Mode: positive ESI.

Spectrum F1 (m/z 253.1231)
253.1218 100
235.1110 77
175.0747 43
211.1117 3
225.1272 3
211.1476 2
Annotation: Precursor loses H2O to 235.1110, C6H6 to 175.0747. Retention time: 527 s.

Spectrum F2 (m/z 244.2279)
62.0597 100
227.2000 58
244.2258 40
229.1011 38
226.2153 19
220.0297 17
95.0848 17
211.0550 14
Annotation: Precursor loses NH3 to 227.2000. Small ions: 62.0597 C2H8NO+. Retention time: 530 s.

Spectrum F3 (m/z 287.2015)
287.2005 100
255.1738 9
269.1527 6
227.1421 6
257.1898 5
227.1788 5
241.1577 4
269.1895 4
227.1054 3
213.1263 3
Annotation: Precursor loses H2O to 269.1895, CH2O to 257.1898, CH4O to 255.1738, C2H4O2 to 227.1788. Retention time: 530 s.

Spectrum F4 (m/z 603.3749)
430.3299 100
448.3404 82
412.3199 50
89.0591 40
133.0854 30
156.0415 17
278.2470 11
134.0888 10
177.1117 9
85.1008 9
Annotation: Small ions: 133.0854 C6H13O3+, 89.0591 C4H9O2+, 85.1008 C6H13+. Retention time: 541 s.

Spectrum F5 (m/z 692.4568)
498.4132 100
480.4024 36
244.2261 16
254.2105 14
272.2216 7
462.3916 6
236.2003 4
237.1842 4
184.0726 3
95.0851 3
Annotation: Ranked ion formulas (unconfirmed): C35H66NO12+ (85% of fragment height). The first would be C35H62O12 as [M+NH4]+. Assuming C35H66NO12+: fragment formulas: 498.4132 C29H56NO5+, 480.4024 C29H54NO4+, 462.3916 C29H52NO3+, 272.2216 C15H30NO3+, 254.2105 C15H28NO2+, 244.2261 C14H30NO2+. Retention time: 560 s.

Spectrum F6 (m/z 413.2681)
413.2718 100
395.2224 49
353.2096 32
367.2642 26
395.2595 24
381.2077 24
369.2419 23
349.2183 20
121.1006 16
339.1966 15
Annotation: Small ions: 121.1006 C9H13+. Retention time: 561 s.

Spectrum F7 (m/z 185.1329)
185.1318 100 C14H17+ precursor
170.1084 18 C13H14+•
157.1007 7 C12H13+ loss of C2H4
143.0849 1 C11H11+ loss of C3H6
132.9665 1
161.0380 1
161.9694 1
156.0924 1
Annotation: Ion formula probably C14H17+. Estimated probability 0.81. Retention time: 573 s.

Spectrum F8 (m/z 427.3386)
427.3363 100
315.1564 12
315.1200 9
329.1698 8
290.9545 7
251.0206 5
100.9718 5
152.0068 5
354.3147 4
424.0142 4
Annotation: The ion is C23H48NaO5+. Another ion of the same compound would help confirm this. Retention time: 670 s.

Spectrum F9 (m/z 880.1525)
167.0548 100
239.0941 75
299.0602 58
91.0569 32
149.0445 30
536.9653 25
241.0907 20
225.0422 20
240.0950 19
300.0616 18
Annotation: No annotation. Retention time: 719 s.

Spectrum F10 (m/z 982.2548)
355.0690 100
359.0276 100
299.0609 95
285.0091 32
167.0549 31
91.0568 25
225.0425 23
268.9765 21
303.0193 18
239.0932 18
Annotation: Likely siloxane background ion. Estimated probability 0.95. Retention time: 720 s.

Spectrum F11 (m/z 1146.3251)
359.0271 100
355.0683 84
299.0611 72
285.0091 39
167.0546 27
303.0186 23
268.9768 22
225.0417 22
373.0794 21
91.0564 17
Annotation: Likely siloxane background ion. Estimated probability 0.95. Retention time: 818 s.

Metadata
Source given for the study: environmental samples
MS platform: Q Exactive
Run details: material: deep seawater dissolved organic matter; setting: California Current Ecosystem, deep water (>500 m)
Data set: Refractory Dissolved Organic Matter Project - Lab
Tags: dissolved organic matter
Accession: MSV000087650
